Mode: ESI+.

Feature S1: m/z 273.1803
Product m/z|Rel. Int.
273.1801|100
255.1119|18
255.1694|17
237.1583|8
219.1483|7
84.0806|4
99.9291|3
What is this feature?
Tentative composition C13H25N2O4+. A better scan would help confirm this. RT 2.4 min.
Peak formulas, by exact mass: m/z 273.1801 C13H25N2O4+ precursor; m/z 255.1694 C13H23N2O3+; m/z 237.1583 C13H21N2O2+; m/z 219.1483 C13H19N2O+; m/z 84.0806 C5H10N+
Chance of each structure for C13H24N2O4 [M+H]+: 1,3-bis(2-hydroxybutyl)-5,5-dimethylimidazolidine-2,4-dione, CCC(O)CN1C(=O)N(CC(O)CC)C(C)(C)C1=O: 0.14; CCCN=C1NC2C(CC(C(C)(C)O)C(O)C2O)O1: 0.03; not listed: 0.83

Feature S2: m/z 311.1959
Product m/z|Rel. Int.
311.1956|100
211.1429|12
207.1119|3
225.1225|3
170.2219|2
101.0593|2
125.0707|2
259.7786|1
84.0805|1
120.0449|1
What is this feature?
Tentative composition C16H27N2O4+. RT 2.4 min.
Peak formulas, by exact mass: m/z 311.1956 C16H27N2O4+ precursor; m/z 225.1225 C11H17N2O3+; m/z 211.1429 C11H19N2O2+; m/z 207.1119 C11H15N2O2+; m/z 125.0707 C6H9N2O+; m/z 120.0449 C7H6NO+; m/z 101.0593 C5H9O2+; m/z 84.0805 C5H10N+

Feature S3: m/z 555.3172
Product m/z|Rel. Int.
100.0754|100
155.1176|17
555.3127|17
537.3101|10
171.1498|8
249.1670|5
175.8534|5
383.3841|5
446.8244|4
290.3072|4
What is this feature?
By mass alone: 155.1176 C8H15N2O+, 100.0754 C5H10NO+. No formula scored well. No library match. RT 2.5 min.

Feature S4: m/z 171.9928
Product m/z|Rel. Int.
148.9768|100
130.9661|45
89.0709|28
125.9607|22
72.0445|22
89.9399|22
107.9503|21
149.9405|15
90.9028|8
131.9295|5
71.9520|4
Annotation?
Reads as inorganic or metal-containing ion. RT 2.5 min.

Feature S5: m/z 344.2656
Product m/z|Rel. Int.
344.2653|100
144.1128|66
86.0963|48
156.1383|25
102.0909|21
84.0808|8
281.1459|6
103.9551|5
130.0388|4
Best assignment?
By mass alone: 156.1383 C9H18NO+, 144.1128 C6H14N3O+, 102.0909 C5H12NO+, 86.0963 C5H12N+, 84.0808 C5H10N+. No formula scored well. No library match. RT 2.5 min.

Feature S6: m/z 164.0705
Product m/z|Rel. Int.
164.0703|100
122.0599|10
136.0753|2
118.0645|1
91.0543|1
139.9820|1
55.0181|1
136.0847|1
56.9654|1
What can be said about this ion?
Likely formula C9H9NO2 ([M+H]+, ion C9H10NO2+). A better scan would help confirm this. RT 2.5 min.
Peak formulas, by exact mass: m/z 164.0703 C9H10NO2+ precursor; m/z 136.0753 C8H10NO+; m/z 122.0599 C7H8NO+; m/z 118.0645 C8H8N+; m/z 91.0543 C7H7+; m/z 55.0181 C3H3O+
Chance of each structure for C9H9NO2 [M+H]+: 7-Hydroxy-3,4-dihydrocarbostyril, O=C1CCc2ccc(O)cc2N1: 0.09; O=C1CCc2cc(O)ccc2N1: 0.03; not listed: 0.88

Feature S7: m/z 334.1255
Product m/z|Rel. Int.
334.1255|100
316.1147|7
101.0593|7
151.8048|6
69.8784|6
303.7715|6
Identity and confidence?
Tentative composition C15H21NNaO6+. RT 2.5 min.

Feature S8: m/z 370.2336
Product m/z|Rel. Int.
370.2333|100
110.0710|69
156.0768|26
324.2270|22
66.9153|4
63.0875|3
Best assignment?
Tentative composition C18H32N3O5+. Class: Carboxylic acids and derivatives. RT 2.6 min.
Peak formulas, by exact mass: m/z 370.2333 C18H32N3O5+ precursor; m/z 324.2270 C17H30N3O3+; m/z 156.0768 C6H10N3O2+; m/z 110.0710 C5H8N3+

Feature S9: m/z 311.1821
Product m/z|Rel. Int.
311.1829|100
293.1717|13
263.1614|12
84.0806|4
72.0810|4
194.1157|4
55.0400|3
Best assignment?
Neutral losses: H2O to 293.1717. By mass alone: 84.0806 C5H10N+, 72.0810 C4H10N+. No formula scored well. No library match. RT 2.6 min.

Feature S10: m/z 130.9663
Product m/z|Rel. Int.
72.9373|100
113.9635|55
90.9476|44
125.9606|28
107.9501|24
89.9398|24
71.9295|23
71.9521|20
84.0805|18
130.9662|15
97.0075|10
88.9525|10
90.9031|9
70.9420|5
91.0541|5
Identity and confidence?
Reads as inorganic or metal-containing ion. RT 2.6 min.

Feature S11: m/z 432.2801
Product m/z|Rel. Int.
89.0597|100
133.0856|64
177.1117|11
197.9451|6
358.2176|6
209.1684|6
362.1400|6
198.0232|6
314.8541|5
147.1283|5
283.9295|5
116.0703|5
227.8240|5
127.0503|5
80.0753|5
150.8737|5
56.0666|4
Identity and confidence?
[M+NH4]+ of C18H38O10, probably Nonaethylene glycol, OCCOCCOCCOCCOCCOCCOCCOCCOCCO. Class: Organooxygen compounds. A better scan would help confirm this. RT 2.6 min.
Peak formulas, by exact mass: m/z 198.0232 C4H8NO8+; m/z 177.1117 C8H17O4+ from *CCOCCOCCOCCO; m/z 133.0856 C6H13O3+ from *CCOCCOCCO; m/z 89.0597 C4H9O2+ from *CCOCCO
Chance of each structure for C18H38O10 [M+NH4]+: Nonaethylene glycol, OCCOCCOCCOCCOCCOCCOCCOCCOCCO: 0.72; not listed: 0.28

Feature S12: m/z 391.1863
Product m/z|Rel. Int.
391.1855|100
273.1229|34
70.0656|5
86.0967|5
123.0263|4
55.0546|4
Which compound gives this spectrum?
By mass alone: 86.0967 C5H12N+, 70.0656 C4H8N+, 55.0546 C4H7+. No formula scored well. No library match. RT 2.6 min.

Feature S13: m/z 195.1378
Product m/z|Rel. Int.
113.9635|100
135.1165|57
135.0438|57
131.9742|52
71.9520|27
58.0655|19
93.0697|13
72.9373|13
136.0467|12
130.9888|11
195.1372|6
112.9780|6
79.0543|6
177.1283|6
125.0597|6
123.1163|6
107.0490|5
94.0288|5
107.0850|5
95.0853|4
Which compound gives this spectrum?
Likely formula C12H18O2 ([M+H]+, ion C12H19O2+). Some main peaks are unassigned, so the spectrum may be mixed. RT 2.7 min.

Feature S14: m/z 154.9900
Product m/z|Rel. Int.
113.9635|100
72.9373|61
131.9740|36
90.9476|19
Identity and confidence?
Reads as inorganic or metal-containing ion. RT 2.7 min.

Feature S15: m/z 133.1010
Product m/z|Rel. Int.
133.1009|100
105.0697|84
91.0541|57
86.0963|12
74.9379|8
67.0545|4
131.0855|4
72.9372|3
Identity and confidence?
Neutral losses: C2H4 to 105.0697, C3H6 to 91.0541. By mass alone: 105.0697 C8H9+, 91.0541 C7H7+. No formula scored well. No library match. RT 2.8 min.

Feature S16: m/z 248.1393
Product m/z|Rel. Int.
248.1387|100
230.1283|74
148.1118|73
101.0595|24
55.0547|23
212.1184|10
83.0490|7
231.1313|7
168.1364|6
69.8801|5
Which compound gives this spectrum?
Tentative composition C13H18N3O2+. A better scan would help confirm this. RT 2.8 min.
Peak formulas, by exact mass: m/z 248.1387 C13H18N3O2+ precursor; m/z 230.1283 C13H16N3O+; m/z 212.1184 C13H14N3+; m/z 148.1118 C10H14N+; m/z 101.0595 C5H9O2+; m/z 83.0490 C5H7O+; m/z 55.0547 C4H7+

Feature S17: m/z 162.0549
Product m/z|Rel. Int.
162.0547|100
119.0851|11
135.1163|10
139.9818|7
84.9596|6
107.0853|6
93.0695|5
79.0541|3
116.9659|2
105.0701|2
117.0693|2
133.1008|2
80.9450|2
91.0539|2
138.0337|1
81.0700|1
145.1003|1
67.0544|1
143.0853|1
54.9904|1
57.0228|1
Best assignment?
Tentative composition C9H8NO2+. A better scan would help confirm this. RT 2.8 min.

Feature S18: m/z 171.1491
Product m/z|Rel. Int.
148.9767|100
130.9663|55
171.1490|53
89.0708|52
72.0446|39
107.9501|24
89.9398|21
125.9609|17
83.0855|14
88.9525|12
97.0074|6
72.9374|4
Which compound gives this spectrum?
Tentative composition C9H19N2O+. Some main peaks are unassigned, so the spectrum may be mixed. RT 2.8 min.

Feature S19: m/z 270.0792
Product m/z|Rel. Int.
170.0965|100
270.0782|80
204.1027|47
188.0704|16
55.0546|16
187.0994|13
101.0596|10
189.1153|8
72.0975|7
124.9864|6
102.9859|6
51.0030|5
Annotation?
By mass alone: 101.0596 C5H9O2+, 55.0546 C4H7+. No formula scored well. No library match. RT 2.8 min.

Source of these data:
Sample origin: Rattus
MS platform: Q Exactive
Preparation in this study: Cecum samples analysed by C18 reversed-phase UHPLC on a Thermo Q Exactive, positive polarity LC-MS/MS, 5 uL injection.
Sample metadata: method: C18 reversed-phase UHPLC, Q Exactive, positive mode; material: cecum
Data set: SEED - Rat Cecum
